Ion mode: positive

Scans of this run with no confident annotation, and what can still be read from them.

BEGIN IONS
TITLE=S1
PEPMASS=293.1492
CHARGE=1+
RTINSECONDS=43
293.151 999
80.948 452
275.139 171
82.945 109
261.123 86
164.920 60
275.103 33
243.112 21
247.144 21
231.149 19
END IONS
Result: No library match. No confident formula.

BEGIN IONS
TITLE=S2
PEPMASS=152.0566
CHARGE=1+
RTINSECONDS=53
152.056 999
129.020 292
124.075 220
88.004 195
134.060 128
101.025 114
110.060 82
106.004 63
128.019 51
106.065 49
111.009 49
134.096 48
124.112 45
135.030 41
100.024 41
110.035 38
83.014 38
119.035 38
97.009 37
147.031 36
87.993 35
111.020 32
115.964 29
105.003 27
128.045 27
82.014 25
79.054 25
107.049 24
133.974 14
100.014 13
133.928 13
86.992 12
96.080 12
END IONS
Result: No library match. No confident formula. Low-mass fragments fit 135.030 C5H3N4O+, 119.035 C5H3N4+, 110.060 C6H8NO+, 110.035 C4H4N3O+, 107.049 C7H7O+, 106.065 C7H8N+, 79.054 C6H7+.

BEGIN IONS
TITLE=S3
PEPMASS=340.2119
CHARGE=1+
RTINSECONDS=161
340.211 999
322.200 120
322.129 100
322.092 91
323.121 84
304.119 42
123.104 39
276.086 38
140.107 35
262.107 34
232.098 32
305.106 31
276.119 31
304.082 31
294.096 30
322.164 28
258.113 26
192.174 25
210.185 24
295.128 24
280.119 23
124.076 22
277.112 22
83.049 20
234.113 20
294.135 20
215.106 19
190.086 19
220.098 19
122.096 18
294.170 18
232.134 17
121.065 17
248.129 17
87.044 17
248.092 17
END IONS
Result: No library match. No confident formula. Low-mass fragments fit 140.107 C8H14NO+, 124.076 C7H10NO+, 122.096 C8H12N+, 121.065 C8H9O+, 87.044 C4H7O2+, 83.049 C5H7O+.

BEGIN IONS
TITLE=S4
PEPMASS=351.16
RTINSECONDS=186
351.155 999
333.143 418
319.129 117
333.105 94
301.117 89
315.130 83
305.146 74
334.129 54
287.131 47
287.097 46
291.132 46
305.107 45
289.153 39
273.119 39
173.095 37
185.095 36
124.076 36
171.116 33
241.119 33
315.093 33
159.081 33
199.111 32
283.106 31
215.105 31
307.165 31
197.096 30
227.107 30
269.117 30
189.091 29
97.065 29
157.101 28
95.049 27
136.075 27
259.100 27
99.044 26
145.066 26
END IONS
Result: Reads as calcium adduct ion (CaC16H27N2O4+). (p = 0.59)

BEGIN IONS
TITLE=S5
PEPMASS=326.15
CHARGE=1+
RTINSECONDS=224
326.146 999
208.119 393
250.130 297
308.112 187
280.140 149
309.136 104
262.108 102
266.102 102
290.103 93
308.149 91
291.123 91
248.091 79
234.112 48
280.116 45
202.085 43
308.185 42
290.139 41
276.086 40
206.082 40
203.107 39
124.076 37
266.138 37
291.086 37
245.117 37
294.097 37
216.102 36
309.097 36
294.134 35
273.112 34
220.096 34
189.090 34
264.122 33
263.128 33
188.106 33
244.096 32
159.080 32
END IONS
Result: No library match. No confident formula. Low-mass fragments fit 124.076 C7H10NO+.

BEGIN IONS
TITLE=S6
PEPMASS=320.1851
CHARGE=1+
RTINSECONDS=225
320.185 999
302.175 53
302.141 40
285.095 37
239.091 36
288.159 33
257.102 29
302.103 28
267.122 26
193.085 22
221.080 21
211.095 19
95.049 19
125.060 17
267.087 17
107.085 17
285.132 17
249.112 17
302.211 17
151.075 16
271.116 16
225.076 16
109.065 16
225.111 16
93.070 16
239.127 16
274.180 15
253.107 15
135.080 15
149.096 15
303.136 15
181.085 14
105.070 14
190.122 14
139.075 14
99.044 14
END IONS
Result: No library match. No confident formula. Low-mass fragments fit 149.096 C10H13O+, 139.075 C8H11O2+, 135.080 C9H11O+, 125.060 C7H9O2+, 109.065 C7H9O+, 107.085 C8H11+, 105.070 C8H9+, 99.044 C5H7O2+, 95.049 C6H7O+, 93.070 C7H9+.

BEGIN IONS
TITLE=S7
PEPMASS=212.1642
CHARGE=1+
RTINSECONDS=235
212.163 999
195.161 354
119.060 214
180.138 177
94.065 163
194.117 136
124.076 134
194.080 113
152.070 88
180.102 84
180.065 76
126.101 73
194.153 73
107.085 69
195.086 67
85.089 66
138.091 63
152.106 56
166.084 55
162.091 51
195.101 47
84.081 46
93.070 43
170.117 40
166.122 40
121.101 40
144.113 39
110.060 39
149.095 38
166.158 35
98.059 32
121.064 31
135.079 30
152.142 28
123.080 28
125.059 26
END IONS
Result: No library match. No confident formula. Low-mass fragments fit 170.117 C9H16NO2+, 166.122 C10H16NO+, 144.113 C6H14N3O+, 138.091 C8H12NO+, 124.076 C7H10NO+, 121.101 C9H13+, 110.060 C6H8NO+, 107.085 C8H11+, 94.065 C6H8N+, 93.070 C7H9+, 84.081 C5H10N+.

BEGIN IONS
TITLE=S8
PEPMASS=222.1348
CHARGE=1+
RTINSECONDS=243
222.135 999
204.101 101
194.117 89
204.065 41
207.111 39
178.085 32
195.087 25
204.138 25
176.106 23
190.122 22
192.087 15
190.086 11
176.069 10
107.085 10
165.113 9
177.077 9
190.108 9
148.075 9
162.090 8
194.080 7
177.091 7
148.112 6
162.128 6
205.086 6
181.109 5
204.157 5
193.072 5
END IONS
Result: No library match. No confident formula. Low-mass fragments fit 165.113 C8H13N4+, 162.128 C11H16N+, 148.112 C10H14N+.

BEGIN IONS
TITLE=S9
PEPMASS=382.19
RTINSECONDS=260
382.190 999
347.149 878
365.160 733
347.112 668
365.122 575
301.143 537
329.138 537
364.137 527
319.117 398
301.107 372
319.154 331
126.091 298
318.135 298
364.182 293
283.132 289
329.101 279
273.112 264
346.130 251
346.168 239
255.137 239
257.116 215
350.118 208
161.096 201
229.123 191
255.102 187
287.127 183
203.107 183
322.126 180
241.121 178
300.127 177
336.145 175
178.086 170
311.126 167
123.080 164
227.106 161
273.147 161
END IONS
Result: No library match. No confident formula. Low-mass fragments fit 126.091 C7H12NO+, 123.080 C8H11O+.

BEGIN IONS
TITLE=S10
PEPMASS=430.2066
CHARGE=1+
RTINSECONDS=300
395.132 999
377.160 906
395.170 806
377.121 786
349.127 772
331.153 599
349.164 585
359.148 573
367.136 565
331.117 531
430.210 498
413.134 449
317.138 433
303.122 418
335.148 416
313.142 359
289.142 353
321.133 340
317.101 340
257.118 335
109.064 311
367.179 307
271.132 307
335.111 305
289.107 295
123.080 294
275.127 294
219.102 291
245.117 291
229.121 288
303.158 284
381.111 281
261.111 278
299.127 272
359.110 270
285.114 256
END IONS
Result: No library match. No confident formula. Low-mass fragments fit 123.080 C8H11O+, 109.064 C7H9O+.

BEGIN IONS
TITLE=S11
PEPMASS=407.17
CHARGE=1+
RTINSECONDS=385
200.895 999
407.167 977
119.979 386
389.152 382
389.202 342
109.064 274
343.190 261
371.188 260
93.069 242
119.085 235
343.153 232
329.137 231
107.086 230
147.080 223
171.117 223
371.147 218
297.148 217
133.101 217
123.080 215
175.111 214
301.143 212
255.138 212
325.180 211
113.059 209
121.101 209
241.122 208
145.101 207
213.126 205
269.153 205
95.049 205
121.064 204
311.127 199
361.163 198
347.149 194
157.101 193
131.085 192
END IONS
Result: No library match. No confident formula. Low-mass fragments fit 171.117 C13H15+, 157.101 C12H13+, 131.085 C10H11+, 123.080 C8H11O+, 121.101 C9H13+, 121.064 C8H9O+, 119.085 C9H11+, 113.059 C6H9O2+, 109.064 C7H9O+, 107.086 C8H11+, 95.049 C6H7O+, 93.069 C7H9+.

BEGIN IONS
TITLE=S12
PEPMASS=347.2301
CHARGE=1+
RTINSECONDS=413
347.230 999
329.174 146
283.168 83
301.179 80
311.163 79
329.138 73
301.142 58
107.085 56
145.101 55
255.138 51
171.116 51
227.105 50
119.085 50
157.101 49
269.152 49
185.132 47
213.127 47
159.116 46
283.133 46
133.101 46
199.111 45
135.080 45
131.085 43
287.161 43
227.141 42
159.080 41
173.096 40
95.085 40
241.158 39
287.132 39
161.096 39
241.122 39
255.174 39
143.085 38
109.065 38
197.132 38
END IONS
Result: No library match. No confident formula. Low-mass fragments fit 143.085 C11H11+, 135.080 C9H11O+, 131.085 C10H11+, 119.085 C9H11+, 109.065 C7H9O+, 107.085 C8H11+, 95.085 C7H11+.

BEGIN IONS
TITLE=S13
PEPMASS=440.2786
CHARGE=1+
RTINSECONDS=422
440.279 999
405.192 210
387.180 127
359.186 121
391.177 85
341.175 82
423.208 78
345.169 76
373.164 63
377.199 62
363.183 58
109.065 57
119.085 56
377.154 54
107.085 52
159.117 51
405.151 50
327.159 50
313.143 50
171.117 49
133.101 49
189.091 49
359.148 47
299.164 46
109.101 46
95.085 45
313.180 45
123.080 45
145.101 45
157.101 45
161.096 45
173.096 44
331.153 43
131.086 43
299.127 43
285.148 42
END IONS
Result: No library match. No confident formula. Low-mass fragments fit 171.117 C13H15+, 159.117 C12H15+, 157.101 C12H13+, 131.086 C10H11+, 123.080 C8H11O+, 119.085 C9H11+, 109.101 C8H13+, 109.065 C7H9O+, 107.085 C8H11+, 95.085 C7H11+.

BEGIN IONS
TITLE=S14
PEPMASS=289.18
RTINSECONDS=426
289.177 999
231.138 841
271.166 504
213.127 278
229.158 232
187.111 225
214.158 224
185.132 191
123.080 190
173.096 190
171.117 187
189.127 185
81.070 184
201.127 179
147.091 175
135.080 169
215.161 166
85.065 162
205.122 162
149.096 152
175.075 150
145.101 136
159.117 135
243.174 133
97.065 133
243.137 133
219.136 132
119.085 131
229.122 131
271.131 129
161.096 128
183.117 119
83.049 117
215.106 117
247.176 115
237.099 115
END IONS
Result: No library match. No confident formula. Low-mass fragments fit 171.117 C13H15+, 159.117 C12H15+, 149.096 C10H13O+, 135.080 C9H11O+, 123.080 C8H11O+, 119.085 C9H11+, 97.065 C6H9O+, 85.065 C5H9O+, 83.049 C5H7O+, 81.070 C6H9+.

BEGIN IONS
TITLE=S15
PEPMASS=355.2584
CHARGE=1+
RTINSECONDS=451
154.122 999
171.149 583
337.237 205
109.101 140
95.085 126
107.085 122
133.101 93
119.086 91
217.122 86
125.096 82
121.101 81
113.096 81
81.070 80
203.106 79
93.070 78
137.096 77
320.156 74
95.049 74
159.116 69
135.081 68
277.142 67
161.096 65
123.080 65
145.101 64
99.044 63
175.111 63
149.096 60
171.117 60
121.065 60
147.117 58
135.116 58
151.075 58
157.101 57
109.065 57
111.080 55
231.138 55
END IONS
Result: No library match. No confident formula. Low-mass fragments fit 171.149 C9H19N2O+, 159.116 C12H15+, 154.122 C9H16NO+, 149.096 C10H13O+, 147.117 C11H15+, 137.096 C9H13O+, 135.116 C10H15+, 135.081 C9H11O+, 125.096 C8H13O+, 123.080 C8H11O+, 121.101 C9H13+, 121.065 C8H9O+, 119.086 C9H11+, 113.096 C7H13O+, 111.080 C7H11O+, 109.101 C8H13+, 109.065 C7H9O+, 107.085 C8H11+, 99.044 C5H7O2+, 95.085 C7H11+, 95.049 C6H7O+, 93.070 C7H9+, 81.070 C6H9+.

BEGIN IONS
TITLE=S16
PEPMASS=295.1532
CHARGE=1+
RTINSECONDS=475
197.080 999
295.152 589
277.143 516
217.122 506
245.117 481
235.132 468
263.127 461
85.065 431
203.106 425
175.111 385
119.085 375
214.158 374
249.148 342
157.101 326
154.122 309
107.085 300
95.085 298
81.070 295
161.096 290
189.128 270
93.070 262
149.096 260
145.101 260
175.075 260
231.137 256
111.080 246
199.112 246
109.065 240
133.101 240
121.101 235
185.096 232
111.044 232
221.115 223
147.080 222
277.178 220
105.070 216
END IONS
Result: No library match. No confident formula. Low-mass fragments fit 157.101 C12H13+, 154.122 C9H16NO+, 149.096 C10H13O+, 147.080 C10H11O+, 121.101 C9H13+, 119.085 C9H11+, 111.080 C7H11O+, 111.044 C6H7O2+, 109.065 C7H9O+, 107.085 C8H11+, 105.070 C8H9+, 95.085 C7H11+, 93.070 C7H9+, 85.065 C5H9O+, 81.070 C6H9+.
